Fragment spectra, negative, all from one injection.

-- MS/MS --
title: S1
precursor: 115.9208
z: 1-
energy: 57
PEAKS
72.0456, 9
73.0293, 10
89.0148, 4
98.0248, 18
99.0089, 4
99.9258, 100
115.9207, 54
Not annotated. RT = 9.1 min

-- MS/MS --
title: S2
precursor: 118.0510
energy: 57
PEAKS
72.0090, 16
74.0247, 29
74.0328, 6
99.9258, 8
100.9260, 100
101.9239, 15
Ion formula C4H8NO3-; adduct and structure open. A better scan would help confirm this. The spectrum may be mixed. RT = 9.1 min

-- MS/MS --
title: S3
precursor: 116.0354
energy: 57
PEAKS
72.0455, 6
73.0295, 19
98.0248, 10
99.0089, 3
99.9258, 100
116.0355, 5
Ion formula C4H6NO3-; adduct and structure open. Much of the strong signal is not assigned to this ion. The spectrum may be mixed. RT = 9.2 min

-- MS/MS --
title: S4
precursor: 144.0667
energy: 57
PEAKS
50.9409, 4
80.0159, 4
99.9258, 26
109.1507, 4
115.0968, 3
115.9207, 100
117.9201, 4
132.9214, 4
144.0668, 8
Tentative composition C6H10NO3-. A better scan would help confirm this. Much of the strong signal is not assigned to this ion. RT = 9.1 min

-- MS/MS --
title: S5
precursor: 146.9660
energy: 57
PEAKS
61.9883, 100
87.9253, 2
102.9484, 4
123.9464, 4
Reads as inorganic or metal-containing ion. A better scan would help confirm this. RT = 9.2 min

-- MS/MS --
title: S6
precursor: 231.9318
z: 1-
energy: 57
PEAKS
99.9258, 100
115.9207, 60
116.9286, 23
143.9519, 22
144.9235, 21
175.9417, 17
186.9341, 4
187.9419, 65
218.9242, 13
Reads as inorganic or metal-containing ion. RT = 9.1 min

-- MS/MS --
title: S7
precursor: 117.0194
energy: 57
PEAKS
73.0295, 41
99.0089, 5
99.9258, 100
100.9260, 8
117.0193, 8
[M-H]- of C4H6O4, probably Succinic acid, O=C(O)CCC(=O)O. The spectrum may be mixed. RT = 9.1 min

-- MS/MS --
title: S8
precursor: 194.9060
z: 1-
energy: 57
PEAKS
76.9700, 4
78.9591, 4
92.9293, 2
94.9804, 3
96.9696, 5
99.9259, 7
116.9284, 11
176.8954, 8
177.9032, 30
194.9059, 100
Reads as inorganic or metal-containing ion. RT = 9.1 min

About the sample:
Study organism: Eggerthella lenta
Instrument: Thermo Q Exactive HF hybrid Orbitrap
Run details: chromatography: HILIC; ACQUITY UPLC BEH Amide (150 x 2.1mm,1.7um); strain: 2243; time point: TP3
Dataset: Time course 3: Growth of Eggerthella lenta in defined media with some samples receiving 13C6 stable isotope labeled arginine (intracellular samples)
